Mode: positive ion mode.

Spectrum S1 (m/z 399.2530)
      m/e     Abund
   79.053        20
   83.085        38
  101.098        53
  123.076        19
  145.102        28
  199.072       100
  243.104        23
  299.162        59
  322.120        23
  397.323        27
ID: Likely Tri(butoxyethyl)phosphate, CCCCOCCOP(=O)(OCCOCCCC)OCCOCCCC or a close isomer (C18H39O7P, [M+H]+). Elutes at 503 s.

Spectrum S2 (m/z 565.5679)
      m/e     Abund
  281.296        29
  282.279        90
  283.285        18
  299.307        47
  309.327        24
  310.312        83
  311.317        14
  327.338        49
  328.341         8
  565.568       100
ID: Likely N-[2-(hexadecanoylamino)ethyl]octadecanamide, CCCCCCCCCCCCCCCCCC(=O)NCCNC(=O)CCCCCCCCCCCCCCC or a close isomer (C36H72N2O2, [M+H]+). Class: Fatty Acyls. (p = 0.73). Elutes at 505 s.
Chance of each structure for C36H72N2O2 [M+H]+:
  N-[2-(hexadecanoylamino)ethyl]octadecanamide, CCCCCCCCCCCCCCCCCC(=O)NCCNC(=O)CCCCCCCCCCCCCCC, p=0.73
  other, p=0.27
Fragment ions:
  m/z 281.296 C18H37N2+
  m/z 282.279 C18H36NO+
  m/z 299.307 C18H39N2O+
  m/z 309.327 C20H41N2+
  m/z 310.312 C20H40NO+
  m/z 327.338 C20H43N2O+
  m/z 565.568 C36H73N2O2+ (precursor)

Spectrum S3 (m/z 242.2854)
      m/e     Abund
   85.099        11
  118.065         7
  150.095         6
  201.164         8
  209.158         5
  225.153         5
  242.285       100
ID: Ion formula C16H36N+; adduct and structure open. This scan alone may not settle the call. Elutes at 506 s.

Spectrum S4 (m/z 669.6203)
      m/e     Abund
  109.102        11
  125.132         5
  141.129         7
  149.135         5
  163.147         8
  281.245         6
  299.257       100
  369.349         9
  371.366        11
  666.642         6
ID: Ranked ion formulas (unconfirmed): C45H81O3+ 0.51. If right, neutral C45H80O3, [M+H]+. Assuming C45H81O3+: main product ions: 371.366 C27H47+, 369.349 C27H45+, 299.257 C18H35O3+, 125.132 C9H17+, 109.102 C8H13+. Elutes at 508 s.

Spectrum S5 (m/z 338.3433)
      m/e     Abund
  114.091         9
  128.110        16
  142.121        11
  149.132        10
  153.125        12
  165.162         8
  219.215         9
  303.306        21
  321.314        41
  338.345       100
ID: Mass differences fit H2O + NH3 to 303.306. Elutes at 508 s.

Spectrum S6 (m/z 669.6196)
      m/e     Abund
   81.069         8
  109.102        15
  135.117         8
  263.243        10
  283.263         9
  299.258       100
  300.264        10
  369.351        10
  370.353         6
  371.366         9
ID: Ranked ion formulas (unconfirmed): C45H81O3+ 0.71. If right, neutral C45H80O3, [M+H]+. Assuming C45H81O3+: assigned ions: 371.366 C27H47+, 369.351 C27H45+, 299.258 C18H35O3+, 283.263 C18H35O2+, 135.117 C10H15+, 109.102 C8H13+, 81.069 C6H9+. Elutes at 509 s.

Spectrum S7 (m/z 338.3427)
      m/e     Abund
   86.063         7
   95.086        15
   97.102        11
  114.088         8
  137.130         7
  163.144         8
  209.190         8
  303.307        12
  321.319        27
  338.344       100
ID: Ion formula C22H44NO+; adduct and structure open. Elutes at 509 s.

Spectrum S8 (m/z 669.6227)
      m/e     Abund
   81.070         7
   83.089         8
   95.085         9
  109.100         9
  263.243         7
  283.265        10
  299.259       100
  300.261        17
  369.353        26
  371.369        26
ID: Unassigned. Elutes at 511 s.

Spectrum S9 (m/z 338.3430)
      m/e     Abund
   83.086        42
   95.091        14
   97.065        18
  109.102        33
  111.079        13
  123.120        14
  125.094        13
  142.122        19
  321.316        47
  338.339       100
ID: Ranked ion formulas (unconfirmed): C22H44NO+ 0.73. If right, neutral C22H43NO, [M+H]+. Assuming C22H44NO+: main product ions: 321.316 C22H41O+, 142.122 C8H16NO+, 109.102 C8H13+, 97.065 C6H9O+, 83.086 C6H11+. Mass differences fit NH3 to 321.316. Elutes at 511 s.

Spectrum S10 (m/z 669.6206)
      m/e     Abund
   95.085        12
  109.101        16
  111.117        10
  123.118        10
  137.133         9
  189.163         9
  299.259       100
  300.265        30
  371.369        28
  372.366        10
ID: Ranked ion formulas (unconfirmed): C45H81O3+ 0.51. If right, neutral C45H80O3, [M+H]+. Assuming C45H81O3+: fragments: 371.369 C27H47+, 299.259 C18H35O3+, 189.163 C14H21+, 137.133 C10H17+, 111.117 C8H15+, 109.101 C8H13+, 95.085 C7H11+. Elutes at 512 s.

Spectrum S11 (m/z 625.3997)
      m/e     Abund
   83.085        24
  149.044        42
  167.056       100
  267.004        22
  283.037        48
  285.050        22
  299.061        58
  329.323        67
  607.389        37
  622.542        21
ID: Mass differences fit H2O to 607.389. Elutes at 515 s.

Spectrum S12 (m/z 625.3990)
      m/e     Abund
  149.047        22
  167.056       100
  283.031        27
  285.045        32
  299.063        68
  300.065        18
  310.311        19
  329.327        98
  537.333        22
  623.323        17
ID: No confident match or formula. Elutes at 517 s.

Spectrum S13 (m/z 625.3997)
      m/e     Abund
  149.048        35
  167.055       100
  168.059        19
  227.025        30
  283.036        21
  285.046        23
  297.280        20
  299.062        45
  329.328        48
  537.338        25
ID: No annotation. Elutes at 520 s.

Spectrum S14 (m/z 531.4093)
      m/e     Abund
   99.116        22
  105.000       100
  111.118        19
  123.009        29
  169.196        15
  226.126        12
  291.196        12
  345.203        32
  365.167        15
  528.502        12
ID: Likely CCCCCCCCCCCCOC(=O)CCSCCC(=O)OCCCCCCC(O)CCCCC or a close isomer (C30H58O5S, [M+H]+). Class: Carboxylic acids and derivatives. (p = 0.71). Elutes at 524 s.
Chance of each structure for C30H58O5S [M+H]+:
  Didodecyl 3,3'-sulphinylbispropionate, CCCCCCCCCCCCOC(=O)CC[S+]([O-])CCC(=O)OCCCCCCCCCCCC, p=0.19
  CCCCCCCCCCCCOC(=O)CCSCCC(=O)OCCCCCCC(O)CCCCC, p=0.07
  other, p=0.74
Fragment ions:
  m/z 99.116 C7H15+
  m/z 105.000 C3H5O2S+
  m/z 111.118 C8H15+
  m/z 169.196 C12H25+
  m/z 291.196 C18H27O3+

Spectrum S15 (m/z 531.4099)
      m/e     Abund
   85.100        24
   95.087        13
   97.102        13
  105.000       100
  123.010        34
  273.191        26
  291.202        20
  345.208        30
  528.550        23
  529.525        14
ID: Likely CCCCCCCCCCCCOC(=O)CCSCCC(=O)OCCCCCCC(O)CCCCC or a close isomer (C30H58O5S, [M+H]+). Class: Carboxylic acids and derivatives. (p = 0.75). Elutes at 526 s.
Chance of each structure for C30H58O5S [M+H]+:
  Didodecyl 3,3'-sulphinylbispropionate, CCCCCCCCCCCCOC(=O)CC[S+]([O-])CCC(=O)OCCCCCCCCCCCC, p=0.14
  CCCCCCCCCCCCOC(=O)CCSCCC(=O)OCCCCCCC(O)CCCCC, p=0.11
  other, p=0.75
Fragment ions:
  m/z 85.100 C6H13+
  m/z 97.102 C7H13+
  m/z 105.000 C3H5O2S+
  m/z 345.208 C18H33O4S+

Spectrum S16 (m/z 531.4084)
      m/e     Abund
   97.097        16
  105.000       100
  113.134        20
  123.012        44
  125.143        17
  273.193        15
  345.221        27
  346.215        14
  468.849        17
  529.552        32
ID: C30H59O5S+; most likely C30H58O5S as [M+H]+. No structure assigned. Elutes at 527 s.

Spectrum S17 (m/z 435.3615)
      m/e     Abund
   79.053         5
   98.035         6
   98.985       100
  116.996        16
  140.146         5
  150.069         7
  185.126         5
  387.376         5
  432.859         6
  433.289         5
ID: Tentatively Tris(2-ethylhexyl)phosphate, CCCCC(CC)COP(=O)(OCC(CC)CCCC)OCC(CC)CCCC or a related isomer (C24H51O4P, [M+H]+). Class: Organic phosphoric acids and derivatives. (p = 0.55). Elutes at 529 s.
Chance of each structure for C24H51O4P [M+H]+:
  Tris(2-ethylhexyl)phosphate, CCCCC(CC)COP(=O)(OCC(CC)CCCC)OCC(CC)CCCC, p=0.34
  other, p=0.66
Fragment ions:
  m/z 79.053 C6H7+
  m/z 98.985 H4O4P+

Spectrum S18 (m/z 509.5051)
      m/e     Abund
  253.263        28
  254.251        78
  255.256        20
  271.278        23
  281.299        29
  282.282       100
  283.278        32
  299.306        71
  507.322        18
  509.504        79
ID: Tentative composition C32H65N2O2+. This scan alone may not settle the call. Elutes at 531 s.

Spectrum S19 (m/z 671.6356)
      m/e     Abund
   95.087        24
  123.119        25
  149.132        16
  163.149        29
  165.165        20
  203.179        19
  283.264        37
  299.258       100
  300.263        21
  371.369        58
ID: C45H83O3+; most likely C45H82O3 as [M+H]+. No structure assigned. (p = 0.73). Elutes at 531 s.
Fragment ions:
  m/z 149.132 C11H17+
  m/z 203.179 C15H23+
  m/z 283.264 C18H35O2+
  m/z 299.258 C18H35O3+
  m/z 371.369 C27H47+

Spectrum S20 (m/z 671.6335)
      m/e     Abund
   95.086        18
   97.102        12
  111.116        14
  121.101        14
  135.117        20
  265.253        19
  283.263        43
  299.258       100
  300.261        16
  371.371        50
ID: C45H83O3+; most likely C45H82O3 as [M+H]+. No structure assigned. (p = 0.74). Elutes at 532 s.
Fragment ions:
  m/z 95.086 C7H11+
  m/z 97.102 C7H13+
  m/z 111.116 C8H15+
  m/z 121.101 C9H13+
  m/z 135.117 C10H15+
  m/z 265.253 C18H33O+
  m/z 283.263 C18H35O2+
  m/z 299.258 C18H35O3+

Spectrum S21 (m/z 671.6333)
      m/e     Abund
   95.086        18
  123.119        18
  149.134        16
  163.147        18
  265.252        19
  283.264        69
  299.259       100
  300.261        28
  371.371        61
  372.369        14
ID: Unknown. Elutes at 533 s.

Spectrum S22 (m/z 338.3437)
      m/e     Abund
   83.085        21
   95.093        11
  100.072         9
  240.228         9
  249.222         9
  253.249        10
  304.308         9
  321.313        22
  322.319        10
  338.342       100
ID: Ion formula C22H44NO+; adduct and structure open. This scan alone may not settle the call. Elutes at 541 s.

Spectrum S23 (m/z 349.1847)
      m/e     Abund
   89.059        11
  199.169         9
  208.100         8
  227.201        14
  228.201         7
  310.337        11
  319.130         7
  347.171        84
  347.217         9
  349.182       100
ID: Ranked ion formulas (unconfirmed): C16H29O8+ 0.21. Elutes at 542 s.

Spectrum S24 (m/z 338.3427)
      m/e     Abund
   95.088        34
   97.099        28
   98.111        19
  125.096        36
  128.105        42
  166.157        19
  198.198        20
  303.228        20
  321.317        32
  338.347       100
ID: Mass differences fit NH3 to 321.317. Elutes at 542 s.

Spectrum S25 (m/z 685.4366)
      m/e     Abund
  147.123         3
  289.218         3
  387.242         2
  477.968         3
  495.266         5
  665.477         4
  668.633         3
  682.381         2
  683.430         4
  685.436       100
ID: Ion formula C42H63NaO4P+; adduct and structure open. This ion alone may not settle the call. Elutes at 564 s.

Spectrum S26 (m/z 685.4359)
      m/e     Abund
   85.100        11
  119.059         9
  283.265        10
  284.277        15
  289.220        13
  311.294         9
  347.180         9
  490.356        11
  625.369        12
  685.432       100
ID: Ion formula C42H63NaO4P+; adduct and structure open. This ion alone may not settle the call. Elutes at 566 s.

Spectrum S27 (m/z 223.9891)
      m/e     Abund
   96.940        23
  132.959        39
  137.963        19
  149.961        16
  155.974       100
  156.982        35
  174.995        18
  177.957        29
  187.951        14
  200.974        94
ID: Likely inorganic or metal-containing ion. (p = 0.80). Elutes at 601 s.

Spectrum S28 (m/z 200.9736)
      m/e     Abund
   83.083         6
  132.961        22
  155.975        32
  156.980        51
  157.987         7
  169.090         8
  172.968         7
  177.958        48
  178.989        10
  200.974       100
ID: Likely inorganic or metal-containing ion. (p = 0.80). Elutes at 601 s.

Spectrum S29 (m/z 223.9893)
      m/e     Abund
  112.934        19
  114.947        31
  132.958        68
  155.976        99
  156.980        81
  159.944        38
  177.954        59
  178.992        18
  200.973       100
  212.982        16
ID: Likely inorganic or metal-containing ion. (p = 0.80). Elutes at 601 s.

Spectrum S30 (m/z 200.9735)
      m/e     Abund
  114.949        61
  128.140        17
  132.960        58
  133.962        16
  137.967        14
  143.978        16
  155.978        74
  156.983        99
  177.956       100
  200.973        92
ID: Likely inorganic or metal-containing ion. (p = 0.80). Elutes at 602 s.

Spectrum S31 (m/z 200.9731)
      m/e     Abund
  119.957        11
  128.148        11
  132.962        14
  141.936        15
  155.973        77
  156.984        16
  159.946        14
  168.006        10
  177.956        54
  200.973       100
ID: Likely inorganic or metal-containing ion. (p = 0.80). Elutes at 603 s.

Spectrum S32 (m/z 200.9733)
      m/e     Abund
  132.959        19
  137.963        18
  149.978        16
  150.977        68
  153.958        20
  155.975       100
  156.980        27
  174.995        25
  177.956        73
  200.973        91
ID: Likely inorganic or metal-containing ion. (p = 0.80). Elutes at 606 s.

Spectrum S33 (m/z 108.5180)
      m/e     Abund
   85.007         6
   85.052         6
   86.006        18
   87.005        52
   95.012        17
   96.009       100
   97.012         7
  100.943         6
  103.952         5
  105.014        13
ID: Unknown. Elutes at 609 s.

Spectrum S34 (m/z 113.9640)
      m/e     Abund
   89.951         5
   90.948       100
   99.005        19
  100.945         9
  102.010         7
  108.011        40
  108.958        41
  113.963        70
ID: Likely inorganic or metal-containing ion. (p = 0.80). Elutes at 609 s.

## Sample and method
MS platform: maXis
Method: RP C18 LC-MS/MS positive, maXis qTOF
Run type: blank
Data set: AMG 500 antibiotics 09222016
Accession: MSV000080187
